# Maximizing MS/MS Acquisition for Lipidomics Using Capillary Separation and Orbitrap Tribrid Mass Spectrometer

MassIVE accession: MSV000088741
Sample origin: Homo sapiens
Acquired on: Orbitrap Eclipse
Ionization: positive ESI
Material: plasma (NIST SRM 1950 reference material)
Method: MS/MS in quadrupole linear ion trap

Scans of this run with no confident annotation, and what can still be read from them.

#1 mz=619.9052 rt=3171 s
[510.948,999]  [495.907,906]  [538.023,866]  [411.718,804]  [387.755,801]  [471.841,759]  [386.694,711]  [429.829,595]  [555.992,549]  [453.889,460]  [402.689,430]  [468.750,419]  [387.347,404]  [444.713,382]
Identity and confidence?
Reads as inorganic or metal-containing ion. (p = 0.65)

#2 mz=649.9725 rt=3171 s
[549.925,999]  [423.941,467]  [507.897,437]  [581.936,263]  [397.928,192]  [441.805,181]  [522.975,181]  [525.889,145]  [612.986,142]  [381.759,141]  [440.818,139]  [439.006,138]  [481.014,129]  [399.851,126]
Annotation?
Reads as inorganic or metal-containing ion. (p = 0.65)

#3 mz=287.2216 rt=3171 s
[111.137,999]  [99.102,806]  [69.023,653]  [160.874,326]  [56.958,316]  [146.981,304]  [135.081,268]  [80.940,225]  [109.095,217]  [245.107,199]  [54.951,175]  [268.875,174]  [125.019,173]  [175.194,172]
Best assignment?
Ion formula probably C16H31O4+. Much of the strong signal is not assigned to this ion.

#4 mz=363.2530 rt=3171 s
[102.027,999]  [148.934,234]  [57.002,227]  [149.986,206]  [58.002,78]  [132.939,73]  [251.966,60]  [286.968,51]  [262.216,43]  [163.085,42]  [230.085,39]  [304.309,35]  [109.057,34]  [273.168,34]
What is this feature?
Ion formula probably C22H35O4+. Much of the strong signal is not assigned to this ion.

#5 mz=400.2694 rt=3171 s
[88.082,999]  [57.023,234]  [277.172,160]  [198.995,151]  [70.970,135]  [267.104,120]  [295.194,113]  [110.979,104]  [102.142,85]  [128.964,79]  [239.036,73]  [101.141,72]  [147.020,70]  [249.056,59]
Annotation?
Ion formula C21H38NO6+; adduct and structure open. This scan alone may not settle the call. Much of the strong signal is not assigned to this ion.

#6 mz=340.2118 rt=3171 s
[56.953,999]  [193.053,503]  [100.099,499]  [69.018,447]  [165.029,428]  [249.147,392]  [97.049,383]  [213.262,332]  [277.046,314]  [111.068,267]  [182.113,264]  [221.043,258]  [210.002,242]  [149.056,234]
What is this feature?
Ion formula probably C18H30NO5+. Much of the strong signal is not assigned to this ion.

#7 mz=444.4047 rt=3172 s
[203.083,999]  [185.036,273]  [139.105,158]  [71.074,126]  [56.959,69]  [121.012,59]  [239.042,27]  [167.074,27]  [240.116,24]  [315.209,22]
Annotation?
Ion formula probably C26H54NO4+. This ion alone may not settle the call. Much of the strong signal is not assigned to this ion.

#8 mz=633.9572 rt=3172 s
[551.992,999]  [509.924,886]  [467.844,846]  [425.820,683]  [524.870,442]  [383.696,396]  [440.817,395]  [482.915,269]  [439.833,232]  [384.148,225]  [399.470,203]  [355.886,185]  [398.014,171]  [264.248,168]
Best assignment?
Reads as inorganic or metal-containing ion. (p = 0.65)

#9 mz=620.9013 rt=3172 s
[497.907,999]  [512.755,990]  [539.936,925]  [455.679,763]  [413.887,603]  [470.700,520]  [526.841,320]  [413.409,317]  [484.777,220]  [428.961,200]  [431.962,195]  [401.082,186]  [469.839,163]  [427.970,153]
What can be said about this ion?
Reads as inorganic or metal-containing ion. (p = 0.65)

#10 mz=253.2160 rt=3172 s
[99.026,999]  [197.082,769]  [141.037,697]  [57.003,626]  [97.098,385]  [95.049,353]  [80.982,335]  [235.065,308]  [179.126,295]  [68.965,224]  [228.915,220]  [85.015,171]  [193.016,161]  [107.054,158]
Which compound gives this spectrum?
Ion formula probably C16H29O2+. Much of the strong signal is not assigned to this ion.

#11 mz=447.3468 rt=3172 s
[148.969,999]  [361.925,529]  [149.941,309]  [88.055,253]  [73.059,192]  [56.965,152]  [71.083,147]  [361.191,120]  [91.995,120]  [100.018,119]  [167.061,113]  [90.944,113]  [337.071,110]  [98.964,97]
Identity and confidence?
Ion formula probably C28H47O4+. Much of the strong signal is not assigned to this ion.

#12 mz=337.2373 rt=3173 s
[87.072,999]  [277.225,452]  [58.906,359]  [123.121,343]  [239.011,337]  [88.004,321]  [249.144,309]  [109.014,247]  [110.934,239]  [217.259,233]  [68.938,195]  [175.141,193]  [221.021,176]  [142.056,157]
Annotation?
Ion formula probably C20H33O4+. Much of the strong signal is not assigned to this ion.

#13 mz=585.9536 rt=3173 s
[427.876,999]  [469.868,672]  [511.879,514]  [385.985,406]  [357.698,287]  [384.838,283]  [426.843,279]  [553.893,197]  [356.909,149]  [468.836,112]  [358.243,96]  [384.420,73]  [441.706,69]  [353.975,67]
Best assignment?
Reads as inorganic or metal-containing ion. (p = 0.65)

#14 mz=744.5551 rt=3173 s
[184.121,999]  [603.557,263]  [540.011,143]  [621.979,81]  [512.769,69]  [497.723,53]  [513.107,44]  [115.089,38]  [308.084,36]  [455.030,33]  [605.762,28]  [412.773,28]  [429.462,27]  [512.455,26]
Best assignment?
Ion formula probably C41H79NO8P+. This scan alone may not settle the call. Much of the strong signal is not assigned to this ion.

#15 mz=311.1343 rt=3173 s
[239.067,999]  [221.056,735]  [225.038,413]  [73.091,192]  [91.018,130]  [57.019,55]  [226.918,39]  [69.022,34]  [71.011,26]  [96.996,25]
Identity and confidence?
Reads as siloxane background ion. This scan alone may not settle the call. (p = 0.93)
